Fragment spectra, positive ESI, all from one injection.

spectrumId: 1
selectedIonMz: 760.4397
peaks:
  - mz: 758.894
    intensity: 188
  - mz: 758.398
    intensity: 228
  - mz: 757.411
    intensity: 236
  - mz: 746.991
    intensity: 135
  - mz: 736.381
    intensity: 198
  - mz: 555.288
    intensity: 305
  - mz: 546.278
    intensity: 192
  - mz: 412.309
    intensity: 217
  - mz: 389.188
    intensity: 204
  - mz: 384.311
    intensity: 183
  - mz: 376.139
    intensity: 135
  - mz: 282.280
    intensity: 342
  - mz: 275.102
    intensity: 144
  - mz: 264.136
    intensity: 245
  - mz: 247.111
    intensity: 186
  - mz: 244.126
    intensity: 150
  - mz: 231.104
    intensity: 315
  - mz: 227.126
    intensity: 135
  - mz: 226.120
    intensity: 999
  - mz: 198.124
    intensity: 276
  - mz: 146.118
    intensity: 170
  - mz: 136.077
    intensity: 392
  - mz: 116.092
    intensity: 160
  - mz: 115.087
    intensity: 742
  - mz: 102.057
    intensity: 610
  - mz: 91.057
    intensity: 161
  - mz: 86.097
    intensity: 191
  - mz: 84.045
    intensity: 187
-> Fragments with one fitting formula: 115.087 C5H11N2O+, 102.057 C4H8NO2+, 86.097 C5H12N+. Commonly read as 86.097 (leucine or isoleucine immonium), though other structures fit. No confident formula. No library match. Elutes at 6.6 min.

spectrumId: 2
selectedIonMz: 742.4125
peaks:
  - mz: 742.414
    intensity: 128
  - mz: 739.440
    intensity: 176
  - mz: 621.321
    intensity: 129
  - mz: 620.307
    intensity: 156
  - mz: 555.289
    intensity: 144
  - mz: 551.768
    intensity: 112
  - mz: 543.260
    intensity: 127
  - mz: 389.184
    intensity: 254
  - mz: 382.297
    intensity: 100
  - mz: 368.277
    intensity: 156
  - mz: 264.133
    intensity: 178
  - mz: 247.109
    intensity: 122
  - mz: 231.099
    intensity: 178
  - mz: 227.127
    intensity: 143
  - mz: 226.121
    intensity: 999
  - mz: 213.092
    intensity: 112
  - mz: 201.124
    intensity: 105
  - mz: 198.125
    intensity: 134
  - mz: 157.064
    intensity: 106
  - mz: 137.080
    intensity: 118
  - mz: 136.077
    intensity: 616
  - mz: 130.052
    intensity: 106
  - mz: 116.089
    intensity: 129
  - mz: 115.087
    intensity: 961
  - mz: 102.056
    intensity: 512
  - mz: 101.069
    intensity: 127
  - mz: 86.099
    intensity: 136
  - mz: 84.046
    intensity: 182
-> Fragments with one fitting formula: 115.087 C5H11N2O+, 102.056 C4H8NO2+, 101.069 C4H9N2O+, 84.046 C4H6NO+. Commonly read as 84.046 (glutamate or glutamine fragment), though other structures fit. Tentative formulas, best first: C32H56N9O11+ 0.08. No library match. Elutes at 6.6 min.

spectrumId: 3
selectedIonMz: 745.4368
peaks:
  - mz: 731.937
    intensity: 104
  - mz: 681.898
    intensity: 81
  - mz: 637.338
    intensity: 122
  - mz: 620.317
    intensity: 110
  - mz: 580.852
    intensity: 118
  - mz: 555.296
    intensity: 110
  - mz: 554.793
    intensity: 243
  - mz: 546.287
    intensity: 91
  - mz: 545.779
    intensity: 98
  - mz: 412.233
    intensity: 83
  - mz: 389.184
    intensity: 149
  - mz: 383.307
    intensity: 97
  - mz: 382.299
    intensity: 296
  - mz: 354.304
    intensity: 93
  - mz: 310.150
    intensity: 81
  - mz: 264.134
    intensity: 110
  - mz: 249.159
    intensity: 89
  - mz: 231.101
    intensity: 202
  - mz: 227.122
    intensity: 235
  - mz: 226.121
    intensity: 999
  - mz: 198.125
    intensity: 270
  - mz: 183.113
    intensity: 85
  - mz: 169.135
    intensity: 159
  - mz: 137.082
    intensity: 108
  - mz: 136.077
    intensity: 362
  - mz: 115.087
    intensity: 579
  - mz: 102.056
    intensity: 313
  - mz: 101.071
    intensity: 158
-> Fragments with one fitting formula: 115.087 C5H11N2O+, 102.056 C4H8NO2+, 101.071 C4H9N2O+. No confident formula. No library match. Elutes at 6.7 min.

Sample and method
Source given for the study: environmental samples
MS platform: maXis
Preparation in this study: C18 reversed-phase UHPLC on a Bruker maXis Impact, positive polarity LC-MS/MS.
Material: bacterial isolate
Setting: cave
Project: Cave Bacteria Metabolic Profiling
Tags: Cave Bacteria
